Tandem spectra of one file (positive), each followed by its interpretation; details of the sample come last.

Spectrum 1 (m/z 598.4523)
103.0389:999[C4H7O3+] 89.0596:917[C4H9O2+] 71.0855:502[C5H11+] 57.0701:468[C4H9+] 133.0858:465[C6H13O3+] 87.0440:420[C4H7O2+] 59.0494:371[C3H7O+] 85.1011:360[C6H13+] 177.1120:175[C8H17O4+] 103.0752:168[C5H11O2+] 117.0908:145[C6H13O2+] 147.0650:134[C6H11O4+] 73.0648:128[C4H9O+] 97.1012:116[C7H13+] 83.0855:106[C6H11+] 131.0703:100[C6H11O3+] 69.0699:97[C5H9+] 285.2782:96[C18H37O2+]
Result: [M+NH4]+ of C30H60O10; a weak lead is CCCCCCCCCCCCCCOCCOCCOCCOCCOCCOCCOCCOCC(=O)O or something close to it. Class: Carboxylic acids and derivatives. tR 8.0 min.
Possible structures for C30H60O10 [M+NH4]+ (probability): 0.60 CCCCCCCCCCCCCCOCCOCCOCCOCCOCCOCCOCCOCC(=O)O | 0.40 other

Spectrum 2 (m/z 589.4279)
589.4294:999[precursor] 427.3047:101 185.0807:68[C9H13O4+] 111.0439:32[C6H7O2+] 299.2575:31[C18H35O3+] 95.0855:22[C7H11+] 129.0545:22[C6H9O3+] 203.0913:21[C9H15O5+] 101.0597:21[C5H9O2+] 71.0855:18[C5H11+] 57.0701:17[C4H9+] 81.0698:16[C6H9+] 59.0494:15[C3H7O+] 109.1011:14[C8H13+] 83.0855:13[C6H11+] 89.0597:13[C4H9O2+] 85.1011:13[C6H13+] 147.0651:12[C6H11O4+]
Result: Likely formula C30H62O9 ([M+Na]+, ion C30H62NaO9+). Class: Organooxygen compounds. This ion alone may not settle the call. tR 7.9 min.

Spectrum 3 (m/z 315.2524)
149.0596:999 129.0545:699[C6H9O3+ (loss of C12H26O)] 101.0597:632[C5H9O2+] 147.0651:546[C6H11O4+ (loss of C12H24)] 111.0440:544[C6H7O2+] 57.0702:239[C4H9+] 62.0602:187 71.0855:186[C5H11+] 105.0334:139[C7H5O+] 85.1011:114[C6H13+] 55.0545:110[C4H7+] 83.0491:109[C5H7O+] 95.0854:86[C7H11+] 97.1011:84[C7H13+] 83.0855:78[C6H11+] 69.0699:74[C5H9+] 150.0629:70 76.0757:68
Result: Likely formula C18H34O4 ([M+H]+, ion C18H35O4+). tR 7.8 min.

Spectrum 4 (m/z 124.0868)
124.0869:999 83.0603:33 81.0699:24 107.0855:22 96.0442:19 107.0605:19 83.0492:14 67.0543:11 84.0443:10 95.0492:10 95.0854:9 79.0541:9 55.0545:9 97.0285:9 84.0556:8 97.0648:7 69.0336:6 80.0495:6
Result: The ion is C6H10N3+. tR 7.8 min.

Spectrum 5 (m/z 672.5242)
89.0597:999[C4H9O2+] 133.0859:617[C6H13O3+] 71.0856:270[C5H11+] 85.1012:253[C6H13+] 177.1121:228[C8H17O4+] 57.0702:225[C4H9+] 59.0494:175[C3H7O+] 459.2797:130[C20H43O11+] 87.0440:125[C4H7O2+] 117.0909:97[C6H13O2+] 130.0863:68 73.0284:54[C3H5O2+] 257.2475:48[C16H33O2+] 73.0648:45[C4H9O+] 283.1748:42[C12H27O7+] 131.0703:39 83.0854:38 221.1381:36
Result: [M+NH4]+ of C34H70O11; a weak lead is CCCCCCCCCCCCCCOCCOCCOCCOCCOCCOCCOCCOCCOCCOCCO or something close to it. Class: Organooxygen compounds. tR 7.9 min.
Possible structures for C34H70O11 [M+NH4]+ (probability): 0.58 CCCCCCCCCCCCCCOCCOCCOCCOCCOCCOCCOCCOCCOCCOCCO | 0.42 other

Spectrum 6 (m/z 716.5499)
89.0596:999[C4H9O2+] 133.0858:599[C6H13O3+] 71.0855:250[C5H11+] 177.1120:233[C8H17O4+] 57.0701:228[C4H9+] 85.1011:159[C6H13+] 87.0440:146[C4H7O2+] 117.0909:116[C6H13O2+] 59.0494:110[C3H7O+] 73.0648:92[C4H9O+] 130.0862:76 311.2939:59[C20H39O2+] 285.2784:59[C18H37O2+] 73.0284:57[C3H5O2+] 97.1012:54[C7H13+] 83.0855:52[C6H11+] 221.1381:46[C10H21O5+] 699.5273:39
Result: [M+NH4]+ of C36H74O12; a weak lead is CCCCCCCCCCCCCCOCCOCCOCCOCCOCCOCCOCCOCCOCCOCCOCCO or something close to it. tR 8.0 min.
Possible structures for C36H74O12 [M+NH4]+ (probability): 0.55 CCCCCCCCCCCCCCOCCOCCOCCOCCOCCOCCOCCOCCOCCOCCOCCO | 0.45 other

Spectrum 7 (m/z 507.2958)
427.3387:999[C23H48NaO5+ (loss of SO3)] 428.3424:136 109.1011:100[C8H13+] 67.0543:73[C5H7+] 269.2472:58[C17H33O2+] 183.1379:54[C11H19O2+] 81.0698:51[C6H9+] 95.0854:51[C7H11+] 383.3130:50[C21H44NaO4+ (loss of C2H4O4S)] 101.0597:41[C5H9O2+]
Result: Likely formula C23H48O8S ([M+Na]+, ion C23H48NaO8S+). A better scan would help confirm this. tR 8.0 min.
Possible structures for C23H48O8S [M+Na]+ (probability): 0.48 CCCCCCCCCCCCCCCOCCOCCOCCOCCOS(=O)(=O)O | 0.52 other

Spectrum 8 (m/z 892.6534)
89.0596:999[C4H9O2+] 133.0859:569[C6H13O3+] 71.0856:239[C5H11+] 177.1120:211[C8H17O4+] 87.0440:178[C4H7O2+] 85.1012:175[C6H13+] 117.0909:120[C6H13O2+] 73.0648:94[C4H9O+] 130.0862:78 285.2787:62[C18H37O2+] 97.1012:53[C7H13+] 131.0703:50[C6H11O3+] 311.2940:46[C20H39O2+] 221.1382:45[C10H21O5+] 83.0855:42[C6H11+] 329.3045:40 175.0964:36 161.1171:33
Result: [M+NH4]+ of C44H90O16; a weak lead is CCCCCCCCCCCCCCOCCOCCOCCOCCOCCOCCOCCOCCOCCOCCOCCOCCOCCOCCOCCO or something close to it. tR 7.9 min.
Possible structures for C44H90O16 [M+NH4]+ (probability): 0.33 CCCCCCCCCCCCCCOCCOCCOCCOCCOCCOCCOCCOCCOCCOCCOCCOCCOCCOCCOCCO | 0.67 other

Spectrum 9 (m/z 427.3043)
87.0440:999[C4H7O2+] 57.0702:889[C4H9+] 115.0389:804[C5H7O3+] 95.0855:787[C7H11+] 71.0856:735[C5H11+] 81.0699:574[C6H9+] 85.1011:527[C6H13+] 83.0855:474[C6H11+] 109.1011:474[C8H13+] 101.0597:395[C5H9O2+] 111.0440:345[C6H7O2+] 129.0546:343[C6H9O3+] 69.0699:332[C5H9+] 97.1011:327[C7H13+] 67.0543:271[C5H7+] 313.2628:261 55.0545:245[C4H7+] 123.1167:236[C9H15+]
Result: Best ion formula, uncertain: C24H43O6+. tR 8.0 min.

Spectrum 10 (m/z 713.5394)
59.0494:999[C3H7O+] 173.1535:201[C10H21O2+] 115.1117:170[C7H15O+] 57.0702:121[C4H9+] 117.0909:103[C6H13O2+] 89.0597:49[C4H9O2+] 633.4540:45 281.2471:31
Result: Likely formula C37H76O12 ([M+H]+, ion C37H77O12+). tR 7.8 min.
Possible structures for C37H76O12 [M+H]+ (probability): 0.24 CCCCOC(C)COC(C)COC(C)COC(C)COC(C)COC(C)COC(C)COC(C)COC(C)COC(C)COC(C)CO | 0.19 CCCCOCC(C)OCC(C)OCC(C)OCC(C)OCC(C)OCC(C)OCC(C)OCC(C)OCC(C)OCC(C)OCC(C)O | 0.57 other

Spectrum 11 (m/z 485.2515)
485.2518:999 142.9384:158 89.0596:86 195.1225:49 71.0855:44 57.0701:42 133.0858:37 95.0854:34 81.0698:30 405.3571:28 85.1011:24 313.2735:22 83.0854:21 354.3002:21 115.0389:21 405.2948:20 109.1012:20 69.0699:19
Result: Losses from the precursor: SO3 to 405.2948. By mass alone: 133.0858 C6H13O3+, 115.0389 C5H7O3+, 109.1012 C8H13+, 95.0854 C7H11+, 89.0596 C4H9O2+, 85.1011 C6H13+, 83.0854 C6H11+, 81.0698 C6H9+, 71.0855 C5H11+, 69.0699 C5H9+, 57.0701 C4H9+. No confident formula. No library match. tR 7.9 min.

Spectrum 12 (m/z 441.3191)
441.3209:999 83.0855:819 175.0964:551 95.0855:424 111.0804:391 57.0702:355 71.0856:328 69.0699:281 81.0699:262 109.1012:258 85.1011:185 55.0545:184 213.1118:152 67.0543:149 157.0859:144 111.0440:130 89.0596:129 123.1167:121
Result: By mass alone: 157.0859 C8H13O3+, 123.1167 C9H15+, 111.0804 C7H11O+, 111.0440 C6H7O2+, 109.1012 C8H13+, 95.0855 C7H11+, 89.0596 C4H9O2+, 85.1011 C6H13+, 83.0855 C6H11+, 81.0699 C6H9+, 71.0856 C5H11+, 69.0699 C5H9+, 67.0543 C5H7+, 57.0702 C4H9+, 55.0545 C4H7+. No confident formula. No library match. tR 7.8 min.

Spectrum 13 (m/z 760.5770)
89.0597:999[C4H9O2+] 133.0859:550[C6H13O3+] 71.0856:354[C5H11+] 57.0702:333[C4H9+] 85.1012:250[C6H13+] 177.1121:204[C8H17O4+] 87.0441:151[C4H7O2+] 117.0910:96[C6H13O2+] 73.0648:91[C4H9O+] 59.0494:79[C3H7O+] 130.0863:73 285.2785:47[C18H37O2+] 73.0284:45[C3H5O2+] 131.0703:44[C6H11O3+] 97.1012:43[C7H13+] 221.1382:41[C10H21O5+] 83.0855:38 99.1168:32
Result: [M+NH4]+ of C38H78O13; a weak lead is CCCCCCCCCCCCCCOCCOCCOCCOCCOCCOCCOCCOCCOCCOCCOCCOCCO or something close to it. Class: Organooxygen compounds. tR 7.9 min.
Possible structures for C38H78O13 [M+NH4]+ (probability): 0.52 CCCCCCCCCCCCCCOCCOCCOCCOCCOCCOCCOCCOCCOCCOCCOCCOCCO | 0.48 other

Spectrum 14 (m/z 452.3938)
89.0596:999 133.0858:552 71.0855:474[C5H11+] 57.0701:465[C4H9+] 239.1486:454[C10H23O6+] 85.1011:369[C6H13+] 435.3687:159[C24H51O6+ (loss of NH3)] 177.1120:109 95.0854:97[C7H11+] 97.1011:95[C7H13+] 69.0699:94[C5H9+] 59.0494:84[C3H7O+] 83.0855:83[C6H11+] 81.0699:83[C6H9+] 73.0284:80[C3H5O2+] 301.2733:71 130.0862:67 99.1167:64[C7H15+]
Result: [M+NH4]+ of C24H50O6; a weak lead is CCCCCCCCCCCCCCOCCOCCOCCOCCOCCO or something close to it. Class: Organooxygen compounds. tR 8.0 min.
Possible structures for C24H50O6 [M+NH4]+ (probability): 0.53 CCCCCCCCCCCCCCOCCOCCOCCOCCOCCO | 0.47 other

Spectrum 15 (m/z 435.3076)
435.3075:999[precursor] 89.0596:252 71.0855:193[C5H11+] 57.0701:185[C4H9+] 269.2473:182[C17H33O2+ (loss of C7H11NaO3)] 85.1011:136[C6H13+] 133.0858:107 95.0854:53[C7H11+] 81.0698:42[C6H9+] 97.1011:42[C7H13+] 83.0854:37[C6H11+] 69.0699:37[C5H9+] 399.3261:36 109.1011:33[C8H13+] 417.3393:32 93.0698:30[C7H9+] 239.1487:30 107.0855:29[C8H11+]
Result: Best ion formula, uncertain: C24H44NaO5+. tR 8.0 min.

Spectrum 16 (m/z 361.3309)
89.0596:999 151.0963:395[C6H15O4+] 57.0701:258[C4H9+] 71.0855:257[C5H11+] 133.0858:190 85.1011:188[C6H13+] 130.0861:85 107.0702:71[C4H11O3+]
Result: [M+H]+ of C21H44O4; a weak lead is 2-[2-(2-pentadecoxyethoxy)ethoxy]ethanol, CCCCCCCCCCCCCCCOCCOCCOCCO or something close to it. Class: Organooxygen compounds. tR 7.9 min.
Possible structures for C21H44O4 [M+H]+ (probability): 0.67 2-[2-(2-pentadecoxyethoxy)ethoxy]ethanol, CCCCCCCCCCCCCCCOCCOCCOCCO | 0.33 other

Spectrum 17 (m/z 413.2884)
413.2836:999 95.0855:625[C7H11+] 57.0701:599[C4H9+] 71.0855:470[C5H11+] 313.2734:459[C19H37O3+ (loss of C4H4O3)] 81.0699:431[C6H9+] 109.1011:430[C8H13+] 101.0233:420[C4H5O3+] 85.1011:331[C6H13+] 83.0855:317[C6H11+] 267.2680:284[C18H35O+ (loss of C5H6O5)] 111.0440:271[C6H7O2+] 69.0699:269[C5H9+] 101.0597:255[C5H9O2+] 97.1011:243[C7H13+] 67.0543:230[C5H7+] 129.0545:213[C6H9O3+] 175.0600:208[C7H11O5+]
Result: Best ion formula, uncertain: C23H41O6+. tR 8.0 min.

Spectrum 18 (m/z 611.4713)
89.0596:999[C4H9O2+] 133.0858:494[C6H13O3+] 71.0855:284[C5H11+] 269.2473:274[C17H33O2+] 57.0701:248[C4H9+] 85.1011:200[C6H13+] 177.1120:147[C8H17O4+] 87.0440:85[C4H7O2+] 130.0862:83 73.0648:81[C4H9O+] 117.0909:67[C6H13O2+] 97.1012:55[C7H13+] 83.0855:46[C6H11+] 69.0699:34 283.2626:31
Result: [M+H]+ of C32H66O10; a weak lead is CCCCCCCCCCCCCCOCCOCCOCCOCCOCCOCCOCCOCCOCCO or something close to it. tR 8.0 min.
Possible structures for C32H66O10 [M+H]+ (probability): 0.55 CCCCCCCCCCCCCCOCCOCCOCCOCCOCCOCCOCCOCCOCCO | 0.45 other

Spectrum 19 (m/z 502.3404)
89.0596:999[C4H9O2+] 405.3571:933[C23H49O5+ (loss of H3NO3S)] 195.1226:576[C8H19O5+] 133.0858:445[C6H13O3+] 71.0855:248[C5H11+] 57.0702:238[C4H9+] 85.1011:174[C6H13+] 406.3604:126 177.1120:114[C8H17O4+] 83.0854:83[C6H11+] 107.0702:79[C4H11O3+] 97.1011:75[C7H13+] 95.0855:72[C7H11+] 151.0964:65[C6H15O4+] 81.0698:64[C6H9+] 69.0700:61[C5H9+] 231.1223:57[C11H19O5+] 311.2578:52
Result: [M+NH4]+ of C23H48O8S; a weak lead is CCCCCCCCCCCCCCCOCCOCCOCCOCCOS(=O)(=O)O or something close to it. tR 8.0 min.
Possible structures for C23H48O8S [M+NH4]+ (probability): 0.67 CCCCCCCCCCCCCCCOCCOCCOCCOCCOS(=O)(=O)O | 0.33 other

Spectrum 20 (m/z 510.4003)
87.0440:999[C4H7O2+] 89.0596:160[C4H9O2+] 71.0855:112[C5H11+] 57.0702:107[C4H9+] 85.1011:84[C6H13+] 103.0389:80[C4H7O3+] 133.0858:63[C6H13O3+] 510.3935:32[precursor] 131.0703:31
Result: Likely formula C26H52O8 ([M+NH4]+, ion C26H56NO8+). A better scan would help confirm this. tR 8.0 min.
Possible structures for C26H52O8 [M+NH4]+ (probability): 0.10 CCCCCCCCCCCCCCOCCOCCOCCOCCOCCOCC(=O)O | 0.90 other

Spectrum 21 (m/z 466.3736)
87.0440:999[C4H7O2+] 89.0596:282 103.0389:213[C4H7O3+] 71.0855:162[C5H11+] 57.0701:155[C4H9+] 103.0753:148[C5H11O2+] 133.0858:143 85.1011:115[C6H13+] 59.0494:68[C3H7O+] 239.1487:45[C10H23O6+] 207.1225:42[C9H19O5+] 121.0859:41[C5H13O3+] 131.0702:39 83.0854:35 253.1278:35 97.1012:31
Result: Best ion formula, uncertain: C24H52NO7+. tR 8.0 min.
Possible structures for C24H48O7 [M+NH4]+ (probability): 0.26 CCCCCCCCCCCCCCOCCOCCOCCOCCOCC(=O)O | 0.05 CCCCCCCCCCCCOCCOCCOCCOCCOCCOC(C)=O | 0.69 other

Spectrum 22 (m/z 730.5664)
59.0494:999[C3H7O+] 173.1535:289[C10H21O2+] 115.1117:215[C7H15O+] 117.0909:103[C6H13O2+] 57.0702:102[C4H9+] 231.1953:39 101.0961:33
Result: Likely formula C37H76O12 ([M+NH4]+, ion C37H80NO12+). Class: Organooxygen compounds. tR 7.8 min.
Possible structures for C37H76O12 [M+NH4]+ (probability): 0.35 CCCCOCC(C)OCC(C)OCC(C)OCC(C)OCC(C)OCC(C)OCC(C)OCC(C)OCC(C)OCC(C)OCC(C)O | 0.20 CCCCOC(C)COC(C)COC(C)COC(C)COC(C)COC(C)COC(C)COC(C)COC(C)COC(C)COC(C)CO | 0.03 CCCCOCCCOCCCOCCCOCCCOCCCOCCCOCCCOCCCOCCCOCCCOCCCO | 0.42 other

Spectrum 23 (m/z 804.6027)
89.0596:999[C4H9O2+] 133.0859:533[C6H13O3+] 71.0856:290[C5H11+] 57.0702:250[C4H9+] 85.1011:202[C6H13+] 177.1121:195[C8H17O4+] 87.0440:135[C4H7O2+] 117.0909:103[C6H13O2+] 73.0648:93[C4H9O+] 130.0862:72 285.2786:50[C18H37O2+] 97.1012:46[C7H13+] 131.0702:41[C6H11O3+] 221.1381:39 83.0855:38 59.0494:34 69.0699:34 329.3049:31
Result: [M+NH4]+ of C40H82O14; a weak lead is CCCCCCCCCCCCCCOCCOCCOCCOCCOCCOCCOCCOCCOCCOCCOCCOCCOCCO or something close to it. tR 7.9 min.
Possible structures for C40H82O14 [M+NH4]+ (probability): 0.51 CCCCCCCCCCCCCCOCCOCCOCCOCCOCCOCCOCCOCCOCCOCCOCCOCCOCCO | 0.49 other

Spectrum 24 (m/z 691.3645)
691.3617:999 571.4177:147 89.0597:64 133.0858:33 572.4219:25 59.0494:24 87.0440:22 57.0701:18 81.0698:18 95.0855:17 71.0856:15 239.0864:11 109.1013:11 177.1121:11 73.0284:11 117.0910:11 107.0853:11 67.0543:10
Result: By mass alone: 133.0858 C6H13O3+, 117.0910 C6H13O2+, 109.1013 C8H13+, 107.0853 C8H11+, 95.0855 C7H11+, 89.0597 C4H9O2+, 87.0440 C4H7O2+, 81.0698 C6H9+, 73.0284 C3H5O2+, 71.0856 C5H11+, 67.0543 C5H7+, 59.0494 C3H7O+, 57.0701 C4H9+. No confident formula. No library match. tR 7.8 min.

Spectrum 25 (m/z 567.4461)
89.0596:999[C4H9O2+] 133.0858:489[C6H13O3+] 71.0855:303[C5H11+] 57.0701:264[C4H9+] 85.1011:211[C6H13+] 269.2473:159[C17H33O2+] 177.1120:135[C8H17O4+] 130.0862:84 87.0440:71[C4H7O2+] 73.0648:70[C4H9O+] 117.0909:54[C6H13O2+] 97.1012:52[C7H13+] 173.0808:45[C8H13O4+] 83.0855:44[C6H11+] 69.0699:37
Result: [M+H]+ of C30H62O9; a weak lead is CCCCCCCCCCCCCCOCCOCCOCCOCCOCCOCCOCCOCCO or something close to it. Class: Organooxygen compounds. tR 8.0 min.
Possible structures for C30H62O9 [M+H]+ (probability): 0.51 CCCCCCCCCCCCCCOCCOCCOCCOCCOCCOCCOCCOCCO | 0.49 other

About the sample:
Source given for the study: built environment
Instrument: Q Exactive
Setting: office building
Method: C18 positive ESI Q Exactive Plus
Material: metal surface swab
Surface location: stair_handrail
Extract: 50% ethanol
Project: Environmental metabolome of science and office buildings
Keywords: built environment
